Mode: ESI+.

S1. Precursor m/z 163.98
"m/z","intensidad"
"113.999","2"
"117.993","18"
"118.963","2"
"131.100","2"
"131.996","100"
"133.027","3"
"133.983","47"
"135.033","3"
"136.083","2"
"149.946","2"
Likely iron adduct ion: FeC6H6NO+. A better scan would help confirm this. tR 17.0 min.

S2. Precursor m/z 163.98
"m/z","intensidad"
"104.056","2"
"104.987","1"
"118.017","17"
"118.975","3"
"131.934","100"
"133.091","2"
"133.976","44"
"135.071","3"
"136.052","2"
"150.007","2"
Reads as inorganic or metal-containing ion. A better scan would help confirm this. tR 17.0 min.

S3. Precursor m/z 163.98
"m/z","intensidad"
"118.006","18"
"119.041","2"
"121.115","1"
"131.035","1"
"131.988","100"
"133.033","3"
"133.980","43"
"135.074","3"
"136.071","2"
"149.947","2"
Likely chromium adduct ion: CrC5H6NO2+. A better scan would help confirm this. tR 17.0 min.

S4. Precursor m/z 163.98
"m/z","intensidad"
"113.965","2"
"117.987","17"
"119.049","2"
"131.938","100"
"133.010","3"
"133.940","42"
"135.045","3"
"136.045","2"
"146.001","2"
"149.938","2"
Reads as inorganic or metal-containing ion. A better scan would help confirm this. tR 17.0 min.

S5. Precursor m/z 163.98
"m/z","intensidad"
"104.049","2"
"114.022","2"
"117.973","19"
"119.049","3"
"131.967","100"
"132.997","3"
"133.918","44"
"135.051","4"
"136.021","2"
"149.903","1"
Reads as inorganic or metal-containing ion. A better scan would help confirm this. tR 17.1 min.

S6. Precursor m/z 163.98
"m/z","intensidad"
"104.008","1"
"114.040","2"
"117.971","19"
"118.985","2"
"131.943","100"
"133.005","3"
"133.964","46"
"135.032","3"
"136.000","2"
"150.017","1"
Reads as inorganic or metal-containing ion. tR 17.1 min.

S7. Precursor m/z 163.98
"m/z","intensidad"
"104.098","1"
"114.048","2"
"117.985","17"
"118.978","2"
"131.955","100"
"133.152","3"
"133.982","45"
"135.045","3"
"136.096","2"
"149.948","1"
Likely iron adduct ion: FeC6H6NO+. A better scan would help confirm this. tR 17.1 min.

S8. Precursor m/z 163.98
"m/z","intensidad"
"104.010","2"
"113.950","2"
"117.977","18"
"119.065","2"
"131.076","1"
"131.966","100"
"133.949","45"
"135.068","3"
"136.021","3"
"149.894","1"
Reads as inorganic or metal-containing ion. A better scan would help confirm this. tR 17.1 min.

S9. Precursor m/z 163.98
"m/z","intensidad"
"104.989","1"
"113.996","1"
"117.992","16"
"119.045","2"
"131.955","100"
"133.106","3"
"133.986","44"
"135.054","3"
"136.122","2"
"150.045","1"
Likely iron adduct ion: FeC6H6NO+. A better scan would help confirm this. tR 17.1 min.

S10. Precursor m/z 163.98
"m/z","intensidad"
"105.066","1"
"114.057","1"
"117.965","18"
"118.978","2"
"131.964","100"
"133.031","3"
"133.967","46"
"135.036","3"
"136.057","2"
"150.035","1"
Reads as inorganic or metal-containing ion. tR 17.1 min.

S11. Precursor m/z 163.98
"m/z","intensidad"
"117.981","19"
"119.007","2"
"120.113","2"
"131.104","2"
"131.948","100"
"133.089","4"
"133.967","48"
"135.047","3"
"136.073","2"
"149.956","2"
Reads as inorganic or metal-containing ion. A better scan would help confirm this. tR 17.1 min.

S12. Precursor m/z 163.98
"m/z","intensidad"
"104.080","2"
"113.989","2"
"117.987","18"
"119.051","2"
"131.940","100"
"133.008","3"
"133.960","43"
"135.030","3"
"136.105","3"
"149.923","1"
Reads as inorganic or metal-containing ion. A better scan would help confirm this. tR 17.2 min.

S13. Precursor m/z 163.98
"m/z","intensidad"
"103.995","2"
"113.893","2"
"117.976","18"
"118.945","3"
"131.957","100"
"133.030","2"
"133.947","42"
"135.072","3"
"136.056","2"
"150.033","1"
Reads as inorganic or metal-containing ion. A better scan would help confirm this. tR 17.2 min.

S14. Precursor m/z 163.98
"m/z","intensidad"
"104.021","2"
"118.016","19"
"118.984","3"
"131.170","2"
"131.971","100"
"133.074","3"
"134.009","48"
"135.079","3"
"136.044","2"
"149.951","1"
Reads as inorganic or metal-containing ion. A better scan would help confirm this. tR 17.2 min.

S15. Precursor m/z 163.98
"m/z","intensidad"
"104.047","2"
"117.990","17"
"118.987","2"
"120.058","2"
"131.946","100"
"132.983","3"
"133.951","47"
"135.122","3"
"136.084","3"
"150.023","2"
Reads as inorganic or metal-containing ion. A better scan would help confirm this. tR 17.2 min.

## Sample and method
Instrument: LTQ Orbitrap Velos (Thermo Scientific)
Run details: run type: pooled QC
Title: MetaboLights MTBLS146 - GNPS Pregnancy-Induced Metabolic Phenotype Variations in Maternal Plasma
